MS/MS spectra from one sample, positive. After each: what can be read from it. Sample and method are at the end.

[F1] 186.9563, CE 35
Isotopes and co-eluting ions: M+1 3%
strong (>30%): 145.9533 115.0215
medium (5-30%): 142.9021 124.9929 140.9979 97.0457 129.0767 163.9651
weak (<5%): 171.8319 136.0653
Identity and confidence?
Likely inorganic or metal-containing ion. This scan alone may not settle the call. Confidence 0.78. RT 484 s.

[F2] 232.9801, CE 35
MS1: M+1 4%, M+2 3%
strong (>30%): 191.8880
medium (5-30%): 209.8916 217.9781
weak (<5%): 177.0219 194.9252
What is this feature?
Likely inorganic or metal-containing ion. This scan alone may not settle the call. Confidence 0.78. RT 484 s.

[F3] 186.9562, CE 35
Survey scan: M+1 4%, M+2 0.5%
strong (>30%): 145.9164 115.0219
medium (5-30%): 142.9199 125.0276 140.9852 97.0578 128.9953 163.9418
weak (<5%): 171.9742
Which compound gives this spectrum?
Likely inorganic or metal-containing ion. This scan alone may not settle the call. Confidence 0.78. RT 485 s.

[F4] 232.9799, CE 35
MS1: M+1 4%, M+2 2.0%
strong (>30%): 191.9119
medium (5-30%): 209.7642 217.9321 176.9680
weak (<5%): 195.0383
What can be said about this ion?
Likely inorganic or metal-containing ion. This scan alone may not settle the call. Confidence 0.78. RT 486 s.

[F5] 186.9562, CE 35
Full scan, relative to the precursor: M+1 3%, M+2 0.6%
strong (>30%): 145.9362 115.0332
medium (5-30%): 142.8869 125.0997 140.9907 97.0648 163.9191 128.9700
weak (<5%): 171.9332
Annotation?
Likely inorganic or metal-containing ion. This scan alone may not settle the call. Confidence 0.78. RT 487 s.

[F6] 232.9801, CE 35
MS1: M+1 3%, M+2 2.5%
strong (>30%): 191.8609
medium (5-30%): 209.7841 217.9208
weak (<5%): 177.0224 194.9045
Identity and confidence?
Likely inorganic or metal-containing ion. This scan alone may not settle the call. Confidence 0.78. RT 487 s.

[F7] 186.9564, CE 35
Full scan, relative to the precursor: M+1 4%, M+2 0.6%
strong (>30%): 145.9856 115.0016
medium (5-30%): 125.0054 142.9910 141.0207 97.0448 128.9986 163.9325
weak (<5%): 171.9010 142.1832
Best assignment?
Likely inorganic or metal-containing ion. This scan alone may not settle the call. Confidence 0.78. RT 489 s.

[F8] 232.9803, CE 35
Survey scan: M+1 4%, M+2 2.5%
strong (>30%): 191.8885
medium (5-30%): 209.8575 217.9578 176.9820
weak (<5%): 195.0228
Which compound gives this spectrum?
Likely inorganic or metal-containing ion. This scan alone may not settle the call. Confidence 0.78. RT 489 s.

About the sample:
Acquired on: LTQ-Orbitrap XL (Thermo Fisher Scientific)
Run details: a blank or control run
Dataset: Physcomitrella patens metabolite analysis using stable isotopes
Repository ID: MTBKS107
